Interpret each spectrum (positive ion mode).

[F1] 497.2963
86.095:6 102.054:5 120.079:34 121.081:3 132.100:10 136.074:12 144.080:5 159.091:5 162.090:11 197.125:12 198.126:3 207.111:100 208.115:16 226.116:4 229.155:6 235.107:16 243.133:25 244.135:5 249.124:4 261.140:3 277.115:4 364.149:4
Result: Fragments with one fitting formula: 102.054 C4H8NO2+, 86.095 C5H12N+. No formula scored well. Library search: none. Eluted at 208 s.

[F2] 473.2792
70.065:8[C4H8N+] 86.096:8[C5H12N+] 120.079:100 121.083:9 143.116:58[C7H15N2O+] 157.096:20[C7H13N2O2+] 158.091:10[C6H12N3O2+] 167.079:12[C8H11N2O2+] 171.111:18[C8H15N2O2+] 173.126:15[C8H17N2O2+] 175.117:19[C6H15N4O2+] 185.090:34[C8H13N2O3+] 201.122:13[C9H17N2O3+] 215.112:14[C8H15N4O3+] 232.139:11 280.163:11 298.173:16 314.179:11 314.691:23 315.192:10 331.207:16 444.292:14
Result: Likely formula C22H40N4O5S ([M+H]+, ion C22H41N4O5S+). A better scan would help confirm this. (p = 0.78). Eluted at 209 s.

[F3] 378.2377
70.065:13[C4H8N+] 72.081:14[C4H10N+] 86.095:41[C5H12N+] 87.097:4 120.079:100 121.082:8 129.099:4 130.061:6 132.080:5[C9H10N+] 136.076:6 159.090:16[C10H11N2+] 160.093:6 166.082:9[C4H12N3O4+] 170.055:7[C6H8N3O3+] 185.164:31[C10H21N2O+] 187.085:6[C11H11N2O+] 217.116:5[C9H17N2O4+] 221.122:6 225.098:6 229.152:25[C11H21N2O3+] 253.093:9 279.170:7
Result: [M+H]+ of C20H31N3O4; a weak lead is Val-Ile-Phe, CCC(C)C(NC(=O)C(N)C(C)C)C(=O)NC(Cc1ccccc1)C(=O)O or something close to it. (p = 0.52). Eluted at 209 s.
Candidates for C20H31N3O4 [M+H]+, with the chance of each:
  Val-Leu-Phe, CC(C)CC(NC(=O)C(N)C(C)C)C(=O)NC(Cc1ccccc1)C(=O)O, p=19%
  Val-Ile-Phe, CCC(C)C(NC(=O)C(N)C(C)C)C(=O)NC(Cc1ccccc1)C(=O)O, p=8%
  something else, p=73%

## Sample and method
Organism: Mus musculus
Acquired on: impact
Sample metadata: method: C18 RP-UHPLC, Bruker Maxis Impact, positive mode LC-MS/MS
